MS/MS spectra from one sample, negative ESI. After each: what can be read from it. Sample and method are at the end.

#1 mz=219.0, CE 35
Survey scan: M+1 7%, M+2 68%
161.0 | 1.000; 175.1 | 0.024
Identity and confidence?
Tentative composition C8H5Cl2O3-. RT = 54.8 min

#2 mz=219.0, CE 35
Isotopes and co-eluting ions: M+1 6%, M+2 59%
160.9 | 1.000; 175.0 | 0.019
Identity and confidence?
Ion formula C8H5Cl2O3-; adduct and structure open. This scan alone may not settle the call. RT = 54.9 min

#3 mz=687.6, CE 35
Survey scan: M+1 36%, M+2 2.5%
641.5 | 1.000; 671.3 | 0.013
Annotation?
Likely inorganic or metal-containing ion. This scan alone may not settle the call. Confidence 0.78. RT = 54.9 min

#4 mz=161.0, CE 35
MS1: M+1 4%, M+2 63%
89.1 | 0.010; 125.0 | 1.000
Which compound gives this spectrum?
Tentative composition C6H3Cl2O-. Possibly formed in the source. RT = 54.9 min

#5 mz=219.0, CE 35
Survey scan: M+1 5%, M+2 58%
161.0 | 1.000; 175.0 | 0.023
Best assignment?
Tentative composition C8H5Cl2O3-. RT = 54.9 min

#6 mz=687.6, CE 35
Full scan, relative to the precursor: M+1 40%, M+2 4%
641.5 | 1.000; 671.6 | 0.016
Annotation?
Likely inorganic or metal-containing ion. This scan alone may not settle the call. Confidence 0.78. RT = 54.9 min

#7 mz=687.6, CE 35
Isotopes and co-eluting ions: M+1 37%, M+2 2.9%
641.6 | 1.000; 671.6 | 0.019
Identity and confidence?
Likely inorganic or metal-containing ion. This scan alone may not settle the call. Confidence 0.78. RT = 54.9 min

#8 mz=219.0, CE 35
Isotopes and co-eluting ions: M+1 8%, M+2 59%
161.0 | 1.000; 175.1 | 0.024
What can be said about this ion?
Tentative composition C8H5Cl2O3-. RT = 54.9 min

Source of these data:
Listed for the study as a whole: Jatropha curcas, blank sample
Instrument: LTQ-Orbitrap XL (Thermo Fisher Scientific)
Run details: isolate: KDRI2022_SE15_JC0004; dev stage: stage 4; organism: Jatropha curcas
Title: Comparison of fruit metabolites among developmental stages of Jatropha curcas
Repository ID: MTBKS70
